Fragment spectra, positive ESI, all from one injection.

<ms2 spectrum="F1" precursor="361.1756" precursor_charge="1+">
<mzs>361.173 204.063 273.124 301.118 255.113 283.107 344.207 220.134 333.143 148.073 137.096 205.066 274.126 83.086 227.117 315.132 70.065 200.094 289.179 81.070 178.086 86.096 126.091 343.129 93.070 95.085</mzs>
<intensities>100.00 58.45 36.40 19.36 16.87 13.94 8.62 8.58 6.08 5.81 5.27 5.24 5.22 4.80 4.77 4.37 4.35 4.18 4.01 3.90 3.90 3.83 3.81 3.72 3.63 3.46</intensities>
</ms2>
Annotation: Neutral losses: C2H4 to 333.143. Low-mass fragments fit 95.085 C7H11+, 93.070 C7H9+, 86.096 C5H12N+, 83.086 C6H11+, 81.070 C6H9+, 70.065 C4H8N+. tR 2.8 min.

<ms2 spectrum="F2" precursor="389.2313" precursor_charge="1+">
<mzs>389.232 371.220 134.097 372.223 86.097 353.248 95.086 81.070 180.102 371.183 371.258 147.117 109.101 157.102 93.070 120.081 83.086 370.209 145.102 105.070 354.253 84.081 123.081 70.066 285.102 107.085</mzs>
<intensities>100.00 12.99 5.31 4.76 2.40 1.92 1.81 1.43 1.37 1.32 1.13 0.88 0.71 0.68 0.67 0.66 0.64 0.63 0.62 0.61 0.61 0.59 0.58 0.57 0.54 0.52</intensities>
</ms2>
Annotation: Neutral losses: H2O to 371.220. Low-mass fragments fit 157.102 C12H13+, 147.117 C11H15+, 134.097 C9H12N+, 120.081 C8H10N+, 109.101 C8H13+, 95.086 C7H11+, 93.070 C7H9+, 86.097 C5H12N+, 81.070 C6H9+. tR 2.8 min.

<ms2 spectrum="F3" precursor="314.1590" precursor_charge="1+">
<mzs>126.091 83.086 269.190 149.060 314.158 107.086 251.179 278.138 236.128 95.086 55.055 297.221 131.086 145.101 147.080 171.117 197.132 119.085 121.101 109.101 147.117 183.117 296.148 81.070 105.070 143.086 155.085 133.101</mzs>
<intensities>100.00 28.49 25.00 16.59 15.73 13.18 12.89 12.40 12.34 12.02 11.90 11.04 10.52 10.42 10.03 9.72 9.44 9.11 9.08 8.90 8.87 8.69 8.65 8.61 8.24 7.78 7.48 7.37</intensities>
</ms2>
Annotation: Composition C15H24NO6+; not identified further. A better scan would help confirm this. tR 2.8 min.
Peak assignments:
  55.055 C4H7+
  81.070 C6H9+
  83.086 C6H11+
  95.086 C7H11+
  105.070 C8H9+
  107.086 C8H11+
  109.101 C8H13+
  119.085 C9H11+
  121.101 C9H13+
  126.091 C7H12NO+
  131.086 C10H11+
  133.101 C10H13+
  143.086 C11H11+
  145.101 C11H13+
  147.080 C10H11O+
  147.117 C11H15+
  149.060 C9H9O2+
  155.085 C12H11+
  171.117 C13H15+
  183.117 C14H15+
  236.128 C13H18NO3+
  278.138 C15H20NO4+
  296.148 C15H22NO5+
  314.158 precursor

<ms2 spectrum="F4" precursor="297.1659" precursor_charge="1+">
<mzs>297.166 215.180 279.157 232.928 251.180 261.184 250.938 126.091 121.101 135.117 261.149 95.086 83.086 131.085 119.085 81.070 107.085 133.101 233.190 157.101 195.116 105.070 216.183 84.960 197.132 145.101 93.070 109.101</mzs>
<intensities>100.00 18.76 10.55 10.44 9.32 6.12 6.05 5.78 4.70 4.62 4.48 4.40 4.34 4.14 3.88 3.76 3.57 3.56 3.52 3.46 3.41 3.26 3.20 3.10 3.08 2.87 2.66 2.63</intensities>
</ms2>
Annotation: Ion formula probably C14H26NaO5+. Another ion of the same compound would help confirm this. tR 2.9 min.

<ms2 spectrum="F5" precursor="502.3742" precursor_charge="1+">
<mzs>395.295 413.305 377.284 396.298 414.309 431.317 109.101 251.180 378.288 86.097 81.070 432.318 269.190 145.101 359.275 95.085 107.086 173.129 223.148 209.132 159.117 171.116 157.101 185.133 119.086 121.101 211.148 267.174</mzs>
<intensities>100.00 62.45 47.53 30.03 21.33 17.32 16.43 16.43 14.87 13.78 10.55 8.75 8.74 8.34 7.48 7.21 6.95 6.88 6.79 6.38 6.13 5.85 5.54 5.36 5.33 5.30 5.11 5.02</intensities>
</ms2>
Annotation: Likely formula C27H48O7 ([M+NH4]+, ion C27H52NO7+). tR 2.9 min.

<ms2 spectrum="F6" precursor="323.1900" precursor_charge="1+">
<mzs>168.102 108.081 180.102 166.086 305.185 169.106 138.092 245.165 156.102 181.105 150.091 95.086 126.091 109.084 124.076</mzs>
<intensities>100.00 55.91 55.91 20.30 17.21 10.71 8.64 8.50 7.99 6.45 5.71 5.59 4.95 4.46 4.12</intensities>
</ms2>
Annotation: Low-mass fragments fit 108.081 C7H10N+, 95.086 C7H11+. tR 2.8 min.

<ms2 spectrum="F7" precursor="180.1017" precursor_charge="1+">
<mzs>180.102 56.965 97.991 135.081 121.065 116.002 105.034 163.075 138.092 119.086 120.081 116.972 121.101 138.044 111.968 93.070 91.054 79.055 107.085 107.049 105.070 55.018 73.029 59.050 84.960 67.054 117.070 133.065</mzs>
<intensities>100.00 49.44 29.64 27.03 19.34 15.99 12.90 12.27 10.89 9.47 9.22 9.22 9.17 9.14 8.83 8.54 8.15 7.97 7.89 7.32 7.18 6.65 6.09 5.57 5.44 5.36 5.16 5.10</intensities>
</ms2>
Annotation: Composition C10H14NO2+; not identified further. tR 2.8 min.
Peak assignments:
  55.018 C3H3O+
  59.050 C3H7O+
  67.054 C5H7+
  73.029 C3H5O2+
  79.055 C6H7+
  91.054 C7H7+
  93.070 C7H9+
  105.034 C7H5O+
  105.070 C8H9+
  107.049 C7H7O+
  107.085 C8H11+
  117.070 C9H9+
  119.086 C9H11+
  120.081 C8H10N+
  121.065 C8H9O+
  121.101 C9H13+
  133.065 C9H9O+
  135.081 C9H11O+
  138.092 C8H12NO+
  163.075 C10H11O2+
  180.102 precursor

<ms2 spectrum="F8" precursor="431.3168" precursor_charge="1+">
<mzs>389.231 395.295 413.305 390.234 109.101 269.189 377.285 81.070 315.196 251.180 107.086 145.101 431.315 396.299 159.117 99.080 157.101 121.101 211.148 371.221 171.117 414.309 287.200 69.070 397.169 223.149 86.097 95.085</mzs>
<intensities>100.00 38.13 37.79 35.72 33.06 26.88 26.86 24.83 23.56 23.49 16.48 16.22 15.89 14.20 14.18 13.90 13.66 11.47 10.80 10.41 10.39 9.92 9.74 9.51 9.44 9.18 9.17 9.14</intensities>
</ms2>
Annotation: Composition C27H43O4+; not identified further. Likely class: Steroids and steroid derivatives. tR 2.9 min.
Peak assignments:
  69.070 C5H9+
  81.070 C6H9+
  95.085 C7H11+
  99.080 C6H11O+
  107.086 C8H11+
  109.101 C8H13+
  121.101 C9H13+
  145.101 C11H13+
  157.101 C12H13+
  159.117 C12H15+
  171.117 C13H15+
  211.148 C16H19+
  223.149 C17H19+
  269.189 C19H25O+
  287.200 C19H27O2+
  315.196 C20H27O3+
  377.285 C27H37O+
  395.295 C27H39O2+
  413.305 C27H41O3+
  431.315 precursor

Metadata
Sample origin: Rattus norvegicus
Acquired on: Q Exactive
Study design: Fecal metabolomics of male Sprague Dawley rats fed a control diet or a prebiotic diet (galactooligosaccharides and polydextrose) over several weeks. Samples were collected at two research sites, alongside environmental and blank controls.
Run details: material: feces
Data set: ONR RatStudy
Tags: Sleep Deprivation
Repository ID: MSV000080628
